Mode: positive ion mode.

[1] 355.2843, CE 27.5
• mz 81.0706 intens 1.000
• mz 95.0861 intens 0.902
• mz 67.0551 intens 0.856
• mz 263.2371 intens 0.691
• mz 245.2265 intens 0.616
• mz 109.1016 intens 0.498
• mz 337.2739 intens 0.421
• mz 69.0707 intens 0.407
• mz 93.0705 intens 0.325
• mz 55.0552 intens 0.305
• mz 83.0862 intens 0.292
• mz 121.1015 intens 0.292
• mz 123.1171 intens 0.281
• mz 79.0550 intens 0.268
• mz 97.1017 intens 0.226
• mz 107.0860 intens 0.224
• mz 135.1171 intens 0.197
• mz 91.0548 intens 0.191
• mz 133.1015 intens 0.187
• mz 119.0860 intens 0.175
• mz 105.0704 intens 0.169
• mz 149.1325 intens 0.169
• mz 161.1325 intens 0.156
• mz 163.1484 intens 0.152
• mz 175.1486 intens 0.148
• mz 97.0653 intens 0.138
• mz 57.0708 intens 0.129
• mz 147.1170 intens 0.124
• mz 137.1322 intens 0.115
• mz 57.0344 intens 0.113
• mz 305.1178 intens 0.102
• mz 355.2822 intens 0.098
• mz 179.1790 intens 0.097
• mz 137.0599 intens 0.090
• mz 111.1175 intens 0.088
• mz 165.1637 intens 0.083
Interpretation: C21H39O4+; most likely C21H38O4 as [M+H]+. No structure assigned.
Annotated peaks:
- 55.0552 C4H7+
- 57.0344 C3H5O+
- 57.0708 C4H9+
- 67.0551 C5H7+
- 69.0707 C5H9+
- 79.0550 C6H7+
- 81.0706 C6H9+
- 83.0862 C6H11+
- 91.0548 C7H7+
- 93.0705 C7H9+
- 95.0861 C7H11+
- 97.0653 C6H9O+
- 97.1017 C7H13+
- 105.0704 C8H9+
- 107.0860 C8H11+
- 109.1016 C8H13+
- 111.1175 C8H15+
- 119.0860 C9H11+
- 121.1015 C9H13+
- 123.1171 C9H15+
- 133.1015 C10H13+
- 135.1171 C10H15+
- 137.0599 C8H9O2+
- 137.1322 C10H17+
- 147.1170 C11H15+
- 149.1325 C11H17+
- 161.1325 C12H17+
- 163.1484 C12H19+
- 165.1637 C12H21+
- 175.1486 C13H19+
- 179.1790 C13H23+
- 245.2265 C18H29+
- 263.2371 C18H31O+ (C3H8O3 lost)
- 337.2739 C21H37O3+ (H2O lost)
- 355.2822 C21H39O4+ (precursor)

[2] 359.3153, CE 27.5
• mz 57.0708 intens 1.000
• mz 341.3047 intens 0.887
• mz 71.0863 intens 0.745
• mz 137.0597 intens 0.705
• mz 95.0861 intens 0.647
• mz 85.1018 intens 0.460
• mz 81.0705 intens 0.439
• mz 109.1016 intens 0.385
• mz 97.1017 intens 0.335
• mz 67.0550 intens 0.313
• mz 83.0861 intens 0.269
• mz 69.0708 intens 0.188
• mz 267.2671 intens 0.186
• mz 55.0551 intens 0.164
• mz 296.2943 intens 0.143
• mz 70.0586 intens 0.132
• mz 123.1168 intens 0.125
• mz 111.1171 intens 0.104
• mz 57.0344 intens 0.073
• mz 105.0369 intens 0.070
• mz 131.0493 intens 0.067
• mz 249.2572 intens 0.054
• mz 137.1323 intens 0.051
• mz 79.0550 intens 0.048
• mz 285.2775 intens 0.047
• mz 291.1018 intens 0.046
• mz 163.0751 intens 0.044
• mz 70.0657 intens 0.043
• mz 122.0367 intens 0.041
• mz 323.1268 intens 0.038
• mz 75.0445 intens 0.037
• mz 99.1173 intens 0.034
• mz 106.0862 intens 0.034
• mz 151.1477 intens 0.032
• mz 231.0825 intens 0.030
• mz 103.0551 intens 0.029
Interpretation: Likely the lipid MG 18:0 (C21H42O4, [M+H]+).
Annotated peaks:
- 55.0551 C4H7+
- 57.0344 C3H5O+
- 57.0708 C4H9+
- 67.0550 C5H7+
- 69.0708 C5H9+
- 71.0863 C5H11+
- 79.0550 C6H7+
- 81.0705 C6H9+
- 83.0861 C6H11+
- 85.1018 C6H13+
- 95.0861 C7H11+
- 97.1017 C7H13+
- 109.1016 C8H13+
- 111.1171 C8H15+
- 123.1168 C9H15+
- 137.1323 C10H17+

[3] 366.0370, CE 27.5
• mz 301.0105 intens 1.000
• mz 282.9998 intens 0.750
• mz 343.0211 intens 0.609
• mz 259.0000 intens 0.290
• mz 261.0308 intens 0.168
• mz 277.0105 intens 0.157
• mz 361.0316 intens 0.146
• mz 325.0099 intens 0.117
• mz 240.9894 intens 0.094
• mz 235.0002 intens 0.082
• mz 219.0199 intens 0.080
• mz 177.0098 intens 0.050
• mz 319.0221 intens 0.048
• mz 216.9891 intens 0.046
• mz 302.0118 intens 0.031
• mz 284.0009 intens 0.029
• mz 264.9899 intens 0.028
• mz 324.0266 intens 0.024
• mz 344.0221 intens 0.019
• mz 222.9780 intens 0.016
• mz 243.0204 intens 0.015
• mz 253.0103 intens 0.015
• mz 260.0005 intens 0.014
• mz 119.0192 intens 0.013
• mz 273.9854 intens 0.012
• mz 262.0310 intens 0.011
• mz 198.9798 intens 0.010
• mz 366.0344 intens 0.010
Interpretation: Reads as metal adduct ion.

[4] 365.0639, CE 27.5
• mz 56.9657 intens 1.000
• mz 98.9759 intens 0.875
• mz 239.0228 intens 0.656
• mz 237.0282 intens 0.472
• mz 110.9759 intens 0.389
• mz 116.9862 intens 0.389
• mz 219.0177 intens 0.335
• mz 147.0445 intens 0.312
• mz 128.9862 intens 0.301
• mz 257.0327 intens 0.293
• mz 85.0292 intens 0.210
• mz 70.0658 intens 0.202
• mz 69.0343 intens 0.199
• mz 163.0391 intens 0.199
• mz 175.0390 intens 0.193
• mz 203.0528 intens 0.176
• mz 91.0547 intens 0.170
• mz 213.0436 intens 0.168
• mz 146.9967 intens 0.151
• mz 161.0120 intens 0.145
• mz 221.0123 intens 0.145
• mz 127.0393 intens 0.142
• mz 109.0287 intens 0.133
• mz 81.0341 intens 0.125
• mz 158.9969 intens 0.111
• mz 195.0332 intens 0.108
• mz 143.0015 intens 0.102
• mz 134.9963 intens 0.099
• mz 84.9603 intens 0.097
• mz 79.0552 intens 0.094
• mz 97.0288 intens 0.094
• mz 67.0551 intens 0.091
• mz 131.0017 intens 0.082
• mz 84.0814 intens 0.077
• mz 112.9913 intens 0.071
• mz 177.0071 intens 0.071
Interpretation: Likely calcium adduct ion: CaC11H19NO10+.

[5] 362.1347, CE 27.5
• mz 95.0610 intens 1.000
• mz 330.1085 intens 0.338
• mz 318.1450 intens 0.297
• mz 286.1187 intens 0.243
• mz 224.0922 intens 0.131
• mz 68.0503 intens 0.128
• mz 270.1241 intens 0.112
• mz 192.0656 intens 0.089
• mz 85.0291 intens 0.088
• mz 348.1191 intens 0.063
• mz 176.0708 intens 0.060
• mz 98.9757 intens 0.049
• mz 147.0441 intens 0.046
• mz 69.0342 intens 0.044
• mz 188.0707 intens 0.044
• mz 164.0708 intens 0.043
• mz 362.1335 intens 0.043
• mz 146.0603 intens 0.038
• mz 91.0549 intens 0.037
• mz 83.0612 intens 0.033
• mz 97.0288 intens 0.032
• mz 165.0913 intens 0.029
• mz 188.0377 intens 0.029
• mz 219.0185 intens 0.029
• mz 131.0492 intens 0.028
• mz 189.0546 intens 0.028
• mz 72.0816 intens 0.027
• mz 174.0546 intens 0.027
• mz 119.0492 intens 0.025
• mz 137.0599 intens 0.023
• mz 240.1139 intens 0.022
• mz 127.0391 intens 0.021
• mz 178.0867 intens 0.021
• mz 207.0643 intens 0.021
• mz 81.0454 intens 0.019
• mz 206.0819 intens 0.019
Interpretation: Ion formula probably C17H20N3O6+.
Annotated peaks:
- 68.0503 C4H6N+
- 69.0342 C4H5O+
- 85.0291 C4H5O2+
- 95.0610 C5H7N2+
- 147.0441 C9H7O2+
- 164.0708 C9H10NO2+
- 176.0708 C10H10NO2+
- 188.0707 C11H10NO2+
- 192.0656 C10H10NO3+
- 224.0922 C11H14NO4+
- 270.1241 C15H16N3O2+ (C2H4O4 lost)
- 286.1187 C15H16N3O3+ (C2H4O3 lost)
- 318.1450 C16H20N3O4+ (CO2 lost)
- 330.1085 C16H16N3O5+ (CH4O lost)
- 348.1191 C16H18N3O6+ (CH2 lost)
- 362.1335 C17H20N3O6+ (precursor)
Chance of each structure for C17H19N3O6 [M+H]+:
- CON=C(C)c1cccc(Oc2nc(OC)cc(OC)n2)c1C(=O)OC 47%
- not listed 53%

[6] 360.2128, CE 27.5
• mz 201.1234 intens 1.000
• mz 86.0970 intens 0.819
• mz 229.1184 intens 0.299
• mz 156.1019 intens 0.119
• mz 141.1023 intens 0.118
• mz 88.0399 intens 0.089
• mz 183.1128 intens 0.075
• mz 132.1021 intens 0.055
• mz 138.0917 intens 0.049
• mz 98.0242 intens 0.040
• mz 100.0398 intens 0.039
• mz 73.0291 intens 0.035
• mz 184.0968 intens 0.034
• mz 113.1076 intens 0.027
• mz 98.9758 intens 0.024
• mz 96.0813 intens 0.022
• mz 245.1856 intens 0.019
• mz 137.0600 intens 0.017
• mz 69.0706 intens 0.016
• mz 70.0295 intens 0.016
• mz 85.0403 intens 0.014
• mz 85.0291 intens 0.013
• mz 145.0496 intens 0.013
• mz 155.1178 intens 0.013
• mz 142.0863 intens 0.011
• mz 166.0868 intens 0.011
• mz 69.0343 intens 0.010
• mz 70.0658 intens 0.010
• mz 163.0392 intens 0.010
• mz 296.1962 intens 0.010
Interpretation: Tentatively Asp-Leu-Ile, CCC(C)C(NC(=O)C(CC(C)C)NC(=O)C(N)CC(=O)O)C(=O)O or a related isomer (C16H29N3O6, [M+H]+). Class: Polypeptides.
Annotated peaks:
- 86.0970 C5H12N+
- 88.0399 C3H6NO2+
- 98.0242 C4H4NO2+
- 132.1021 C6H14NO2+
- 138.0917 C8H12NO+
- 141.1023 C7H13N2O+
- 156.1019 C8H14NO2+
- 183.1128 C9H15N2O2+
- 201.1234 C9H17N2O3+
- 229.1184 C10H17N2O4+

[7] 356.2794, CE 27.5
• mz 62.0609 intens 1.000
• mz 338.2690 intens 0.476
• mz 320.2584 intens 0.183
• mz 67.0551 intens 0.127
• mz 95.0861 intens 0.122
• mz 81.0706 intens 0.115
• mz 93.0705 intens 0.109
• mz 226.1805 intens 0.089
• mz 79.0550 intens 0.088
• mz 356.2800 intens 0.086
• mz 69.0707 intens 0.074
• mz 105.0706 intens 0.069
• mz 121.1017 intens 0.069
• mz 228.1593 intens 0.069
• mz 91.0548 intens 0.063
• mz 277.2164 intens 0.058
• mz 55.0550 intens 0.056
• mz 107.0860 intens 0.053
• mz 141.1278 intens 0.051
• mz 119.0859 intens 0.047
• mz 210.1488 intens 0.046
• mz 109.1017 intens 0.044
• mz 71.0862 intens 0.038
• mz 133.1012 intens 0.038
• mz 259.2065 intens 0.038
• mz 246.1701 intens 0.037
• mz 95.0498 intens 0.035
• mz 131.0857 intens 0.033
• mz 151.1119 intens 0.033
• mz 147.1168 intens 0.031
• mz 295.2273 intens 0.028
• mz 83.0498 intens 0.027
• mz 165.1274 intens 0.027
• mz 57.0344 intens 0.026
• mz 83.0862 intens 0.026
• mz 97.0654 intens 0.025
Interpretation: A weak lead: NAE 18:2;O2, C20H37NO4, [M+H]+.
Annotated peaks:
- 55.0550 C4H7+
- 62.0609 C2H8NO+
- 67.0551 C5H7+
- 69.0707 C5H9+
- 79.0550 C6H7+
- 81.0706 C6H9+
- 91.0548 C7H7+
- 93.0705 C7H9+
- 95.0861 C7H11+
- 105.0706 C8H9+
- 107.0860 C8H11+
- 109.1017 C8H13+
- 119.0859 C9H11+
- 121.1017 C9H13+
- 141.1278 C9H17O+
- 210.1488 C12H20NO2+
- 226.1805 C13H24NO2+
- 228.1593 C12H22NO3+
- 277.2164 C18H29O2+ (C2H9NO2 lost)
- 320.2584 C20H34NO2+ (2 H2O lost)
- 338.2690 C20H36NO3+ (H2O lost)
- 356.2800 C20H38NO4+ (precursor)

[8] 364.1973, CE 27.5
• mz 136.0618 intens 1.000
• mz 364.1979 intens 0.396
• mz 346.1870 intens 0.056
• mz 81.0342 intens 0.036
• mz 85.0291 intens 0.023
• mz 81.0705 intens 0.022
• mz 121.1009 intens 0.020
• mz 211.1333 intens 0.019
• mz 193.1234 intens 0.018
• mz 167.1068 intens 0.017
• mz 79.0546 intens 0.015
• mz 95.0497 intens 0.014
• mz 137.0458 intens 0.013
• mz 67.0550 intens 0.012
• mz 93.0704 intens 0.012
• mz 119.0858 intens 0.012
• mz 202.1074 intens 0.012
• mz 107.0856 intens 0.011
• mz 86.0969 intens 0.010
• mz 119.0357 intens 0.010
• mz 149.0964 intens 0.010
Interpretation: C17H26N5O4+; most likely C17H25N5O4 as [M+H]+. No structure assigned.
Annotated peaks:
- 136.0618 C5H6N5+
- 364.1979 C17H26N5O4+ (precursor)

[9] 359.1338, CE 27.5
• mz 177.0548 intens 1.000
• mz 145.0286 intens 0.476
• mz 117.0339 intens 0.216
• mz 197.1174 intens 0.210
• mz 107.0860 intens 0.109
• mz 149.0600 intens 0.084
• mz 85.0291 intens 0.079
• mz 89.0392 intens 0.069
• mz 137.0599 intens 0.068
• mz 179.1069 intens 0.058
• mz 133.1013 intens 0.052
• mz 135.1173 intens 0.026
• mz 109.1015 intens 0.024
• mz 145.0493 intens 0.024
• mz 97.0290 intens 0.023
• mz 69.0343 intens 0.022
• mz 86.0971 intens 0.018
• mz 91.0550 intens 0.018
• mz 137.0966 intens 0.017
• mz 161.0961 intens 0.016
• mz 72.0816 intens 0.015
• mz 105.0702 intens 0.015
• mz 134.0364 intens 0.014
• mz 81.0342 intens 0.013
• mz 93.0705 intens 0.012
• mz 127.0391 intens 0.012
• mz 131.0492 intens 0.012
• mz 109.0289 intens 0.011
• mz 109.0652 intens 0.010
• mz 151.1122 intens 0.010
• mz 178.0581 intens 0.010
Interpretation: Tentatively Sibirate, COc1cc(C=CC(=O)OCC(O)C(O)C(O)C(O)CO)ccc1O (C16H22O9, [M+H]+). Class: Cinnamic acids and derivatives.
Annotated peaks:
- 85.0291 C4H5O2+
- 89.0392 C7H5+
- 107.0860 C8H11+
- 117.0339 C8H5O+
- 133.1013 C10H13+
- 137.0599 C8H9O2+
- 145.0286 C9H5O2+
- 149.0600 C9H9O2+
- 177.0548 C10H9O3+
- 179.1069 C11H15O2+
- 197.1174 C11H17O3+
Chance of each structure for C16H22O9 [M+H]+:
- Sibirate, COc1cc(C=CC(=O)OCC(O)C(O)C(O)C(O)CO)ccc1O 65%
- not listed 35%

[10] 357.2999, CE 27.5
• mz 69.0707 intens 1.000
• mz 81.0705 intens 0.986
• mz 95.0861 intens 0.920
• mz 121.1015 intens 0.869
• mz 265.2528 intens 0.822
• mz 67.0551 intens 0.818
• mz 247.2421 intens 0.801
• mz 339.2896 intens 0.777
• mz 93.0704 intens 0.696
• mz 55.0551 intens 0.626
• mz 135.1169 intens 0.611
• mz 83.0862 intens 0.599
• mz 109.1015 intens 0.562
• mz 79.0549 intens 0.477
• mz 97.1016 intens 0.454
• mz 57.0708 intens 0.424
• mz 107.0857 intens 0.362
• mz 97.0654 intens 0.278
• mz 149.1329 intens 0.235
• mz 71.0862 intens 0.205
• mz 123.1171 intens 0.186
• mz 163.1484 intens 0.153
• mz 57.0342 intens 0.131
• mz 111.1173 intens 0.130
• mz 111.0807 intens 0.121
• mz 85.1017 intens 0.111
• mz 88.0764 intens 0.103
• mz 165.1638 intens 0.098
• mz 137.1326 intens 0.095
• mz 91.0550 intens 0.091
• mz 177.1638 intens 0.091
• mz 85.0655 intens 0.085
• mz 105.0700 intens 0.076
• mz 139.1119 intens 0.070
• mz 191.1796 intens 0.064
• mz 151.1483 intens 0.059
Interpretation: A weak lead: MG 18:1, C21H40O4, [M+H]+.
Annotated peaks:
- 55.0551 C4H7+
- 57.0342 C3H5O+
- 57.0708 C4H9+
- 67.0551 C5H7+
- 69.0707 C5H9+
- 71.0862 C5H11+
- 79.0549 C6H7+
- 81.0705 C6H9+
- 83.0862 C6H11+
- 85.0655 C5H9O+
- 85.1017 C6H13+
- 91.0550 C7H7+
- 93.0704 C7H9+
- 95.0861 C7H11+
- 97.0654 C6H9O+
- 97.1016 C7H13+
- 105.0700 C8H9+
- 107.0857 C8H11+
- 109.1015 C8H13+
- 111.0807 C7H11O+
- 111.1173 C8H15+
- 121.1015 C9H13+
- 123.1171 C9H15+
- 135.1169 C10H15+
- 137.1326 C10H17+
- 139.1119 C9H15O+
- 149.1329 C11H17+
- 151.1483 C11H19+
- 163.1484 C12H19+
- 165.1638 C12H21+
- 177.1638 C13H21+
- 191.1796 C14H23+
- 247.2421 C18H31+
- 265.2528 C18H33O+ (C3H8O3 lost)
- 339.2896 C21H39O3+ (H2O lost)

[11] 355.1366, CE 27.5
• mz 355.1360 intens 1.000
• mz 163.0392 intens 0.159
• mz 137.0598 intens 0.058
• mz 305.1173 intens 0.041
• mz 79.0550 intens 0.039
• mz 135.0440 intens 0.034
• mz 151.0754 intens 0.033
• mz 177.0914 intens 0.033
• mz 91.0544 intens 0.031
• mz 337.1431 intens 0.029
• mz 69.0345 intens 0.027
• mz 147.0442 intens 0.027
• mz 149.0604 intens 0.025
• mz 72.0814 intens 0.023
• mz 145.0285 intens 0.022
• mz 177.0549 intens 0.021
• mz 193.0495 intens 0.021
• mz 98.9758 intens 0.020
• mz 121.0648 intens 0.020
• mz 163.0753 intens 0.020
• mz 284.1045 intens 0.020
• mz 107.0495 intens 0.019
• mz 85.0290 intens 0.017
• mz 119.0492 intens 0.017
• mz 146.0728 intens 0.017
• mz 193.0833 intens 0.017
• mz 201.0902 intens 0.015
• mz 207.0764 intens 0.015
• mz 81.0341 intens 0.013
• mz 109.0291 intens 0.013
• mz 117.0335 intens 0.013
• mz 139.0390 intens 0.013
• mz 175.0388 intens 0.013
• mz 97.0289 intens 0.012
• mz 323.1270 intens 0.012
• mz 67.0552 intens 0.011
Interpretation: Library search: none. No formula scored well. Precursor loses C6H10O5 to 193.0833. Small ions: 139.0390 C7H7O3+, 121.0648 C8H9O+, 109.0291 C6H5O2+, 107.0495 C7H7O+, 97.0289 C5H5O2+, 91.0544 C7H7+, 85.0290 C4H5O2+, 81.0341 C5H5O+, 72.0814 C4H10N+. Commonly read as 91.0544 (benzyl or tropylium), though other structures fit.

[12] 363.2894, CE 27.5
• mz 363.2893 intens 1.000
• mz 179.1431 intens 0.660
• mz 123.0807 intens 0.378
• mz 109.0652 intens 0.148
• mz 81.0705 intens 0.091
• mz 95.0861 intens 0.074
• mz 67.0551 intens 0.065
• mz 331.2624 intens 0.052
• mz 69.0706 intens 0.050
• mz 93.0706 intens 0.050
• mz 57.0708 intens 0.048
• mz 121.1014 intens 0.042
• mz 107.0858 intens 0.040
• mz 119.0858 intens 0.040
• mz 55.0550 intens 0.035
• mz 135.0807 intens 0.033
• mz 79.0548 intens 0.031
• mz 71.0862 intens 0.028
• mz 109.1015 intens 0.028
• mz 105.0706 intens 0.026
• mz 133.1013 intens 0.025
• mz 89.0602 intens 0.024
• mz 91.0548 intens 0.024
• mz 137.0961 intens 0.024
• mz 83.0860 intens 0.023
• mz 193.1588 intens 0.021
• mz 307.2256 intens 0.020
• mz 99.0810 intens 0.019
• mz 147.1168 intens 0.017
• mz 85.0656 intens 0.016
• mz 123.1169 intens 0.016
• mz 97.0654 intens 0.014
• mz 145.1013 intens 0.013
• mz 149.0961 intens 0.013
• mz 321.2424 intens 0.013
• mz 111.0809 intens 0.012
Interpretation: Tentatively methyl 11-(3,4-dimethyl-5-pentylfuran-2-yl)undec-10-enoate, CCCCCc1oc(C=CCCCCCCCCC(=O)OC)c(C)c1C or a related isomer (C23H38O3, [M+H]+). Class: Fatty Acyls.
Annotated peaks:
- 55.0550 C4H7+
- 57.0708 C4H9+
- 67.0551 C5H7+
- 69.0706 C5H9+
- 71.0862 C5H11+
- 79.0548 C6H7+
- 81.0705 C6H9+
- 93.0706 C7H9+
- 95.0861 C7H11+
- 107.0858 C8H11+
- 109.0652 C7H9O+
- 109.1015 C8H13+
- 119.0858 C9H11+
- 121.1014 C9H13+
- 123.0807 C8H11O+
- 135.0807 C9H11O+
- 179.1431 C12H19O+
- 363.2893 C23H39O3+ (precursor)
Chance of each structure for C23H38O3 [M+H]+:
- methyl 11-(3,4-dimethyl-5-pentylfuran-2-yl)undec-10-enoate, CCCCCc1oc(C=CCCCCCCCCC(=O)OC)c(C)c1C 58%
- not listed 42%

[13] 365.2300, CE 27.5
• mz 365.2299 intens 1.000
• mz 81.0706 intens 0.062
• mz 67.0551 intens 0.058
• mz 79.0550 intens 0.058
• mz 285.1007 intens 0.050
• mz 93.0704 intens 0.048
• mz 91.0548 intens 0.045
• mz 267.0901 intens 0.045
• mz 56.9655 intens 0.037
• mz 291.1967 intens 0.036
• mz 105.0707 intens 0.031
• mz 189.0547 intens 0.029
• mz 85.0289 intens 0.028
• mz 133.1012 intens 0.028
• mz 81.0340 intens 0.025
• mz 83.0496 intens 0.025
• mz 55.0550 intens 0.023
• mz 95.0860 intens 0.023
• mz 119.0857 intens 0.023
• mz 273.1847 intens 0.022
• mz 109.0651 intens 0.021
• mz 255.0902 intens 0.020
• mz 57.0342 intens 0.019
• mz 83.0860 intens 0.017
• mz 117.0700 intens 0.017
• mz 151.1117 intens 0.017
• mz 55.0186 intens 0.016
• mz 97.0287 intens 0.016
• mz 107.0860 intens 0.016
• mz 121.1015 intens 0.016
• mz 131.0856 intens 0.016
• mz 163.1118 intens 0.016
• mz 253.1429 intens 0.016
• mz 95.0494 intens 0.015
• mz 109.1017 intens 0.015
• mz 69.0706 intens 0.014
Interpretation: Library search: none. No formula scored well. Small ions: 163.1118 C11H15O+, 151.1117 C10H15O+, 133.1012 C10H13+, 131.0856 C10H11+, 121.1015 C9H13+, 119.0857 C9H11+, 117.0700 C9H9+, 109.1017 C8H13+, 109.0651 C7H9O+, 107.0860 C8H11+, 97.0287 C5H5O2+, 95.0860 C7H11+, 95.0494 C6H7O+, 93.0704 C7H9+, 91.0548 C7H7+, 85.0289 C4H5O2+, 83.0860 C6H11+, 83.0496 C5H7O+, 81.0340 C5H5O+. Commonly read as 91.0548 (benzyl or tropylium), though other structures fit.

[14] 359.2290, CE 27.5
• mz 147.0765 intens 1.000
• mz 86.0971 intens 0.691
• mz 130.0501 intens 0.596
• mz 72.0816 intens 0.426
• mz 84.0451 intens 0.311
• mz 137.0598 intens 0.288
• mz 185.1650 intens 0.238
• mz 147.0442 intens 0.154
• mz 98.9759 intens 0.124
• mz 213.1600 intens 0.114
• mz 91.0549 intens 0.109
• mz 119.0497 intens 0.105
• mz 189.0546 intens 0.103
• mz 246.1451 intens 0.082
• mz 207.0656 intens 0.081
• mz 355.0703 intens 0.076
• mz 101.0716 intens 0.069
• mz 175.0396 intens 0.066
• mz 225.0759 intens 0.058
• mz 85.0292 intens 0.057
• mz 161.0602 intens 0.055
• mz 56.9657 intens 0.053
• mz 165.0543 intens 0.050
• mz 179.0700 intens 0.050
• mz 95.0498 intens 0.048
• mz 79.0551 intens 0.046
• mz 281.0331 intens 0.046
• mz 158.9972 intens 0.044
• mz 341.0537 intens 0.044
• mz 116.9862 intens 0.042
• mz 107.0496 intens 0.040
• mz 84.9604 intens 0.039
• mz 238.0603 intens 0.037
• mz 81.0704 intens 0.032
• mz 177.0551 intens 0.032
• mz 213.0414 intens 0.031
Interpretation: C16H31N4O5+; most likely C16H30N4O5 as [M+H]+. No structure assigned. Class: Polypeptides.
Annotated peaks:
- 72.0816 C4H10N+
- 79.0551 C6H7+
- 84.0451 C4H6NO+
- 85.0292 C4H5O2+
- 86.0971 C5H12N+
- 91.0549 C7H7+
- 95.0498 C6H7O+
- 101.0716 C4H9N2O+
- 107.0496 C7H7O+
- 119.0497 C8H7O+
- 130.0501 C5H8NO3+
- 137.0598 C8H9O2+
- 147.0442 C9H7O2+
- 147.0765 C5H11N2O3+
- 161.0602 C10H9O2+
- 165.0543 C9H9O3+
- 175.0396 C10H7O3+
- 179.0700 C10H11O3+
- 185.1650 C10H21N2O+
- 189.0546 C11H9O3+
- 213.1600 C11H21N2O2+
- 246.1451 C10H20N3O4+
Chance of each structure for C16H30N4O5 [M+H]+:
- Val-Leu-Gln, CC(C)CC(NC(=O)C(N)C(C)C)C(=O)NC(CCC(N)=O)C(=O)O 21%
- Val-Ile-Gln, CCC(C)C(NC(=O)C(N)C(C)C)C(=O)NC(CCC(N)=O)C(=O)O 12%
- not listed 67%

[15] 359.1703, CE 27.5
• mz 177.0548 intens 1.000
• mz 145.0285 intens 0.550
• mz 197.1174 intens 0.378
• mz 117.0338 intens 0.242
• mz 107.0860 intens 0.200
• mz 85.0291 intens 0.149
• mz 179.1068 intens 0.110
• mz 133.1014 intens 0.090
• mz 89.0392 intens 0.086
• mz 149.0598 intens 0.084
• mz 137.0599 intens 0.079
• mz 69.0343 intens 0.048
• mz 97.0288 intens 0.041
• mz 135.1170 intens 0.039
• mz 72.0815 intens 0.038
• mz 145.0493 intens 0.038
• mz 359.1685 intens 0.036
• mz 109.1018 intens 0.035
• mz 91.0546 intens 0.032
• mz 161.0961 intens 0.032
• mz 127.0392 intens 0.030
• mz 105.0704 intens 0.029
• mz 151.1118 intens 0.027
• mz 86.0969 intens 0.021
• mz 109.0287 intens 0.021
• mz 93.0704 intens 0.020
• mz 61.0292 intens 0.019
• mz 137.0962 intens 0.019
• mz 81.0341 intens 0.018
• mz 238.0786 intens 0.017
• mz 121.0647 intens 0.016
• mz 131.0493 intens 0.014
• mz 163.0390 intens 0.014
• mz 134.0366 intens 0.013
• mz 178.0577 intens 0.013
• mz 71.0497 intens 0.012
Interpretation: Ion formula probably C17H27O8+.
Annotated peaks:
- 69.0343 C4H5O+
- 85.0291 C4H5O2+
- 89.0392 C7H5+
- 97.0288 C5H5O2+
- 107.0860 C8H11+
- 117.0338 C8H5O+
- 133.1014 C10H13+
- 137.0599 C8H9O2+
- 145.0285 C9H5O2+
- 149.0598 C9H9O2+
- 177.0548 C10H9O3+
- 179.1068 C11H15O2+
- 197.1174 C11H17O3+
- 359.1685 C17H27O8+ (precursor)

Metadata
Study organism: Gardenia jasminoides
Mass spectrometer: Q Exactive
Study: Reference metabolome of Gardenia jasminoides, several tissues, redundant spectra removed
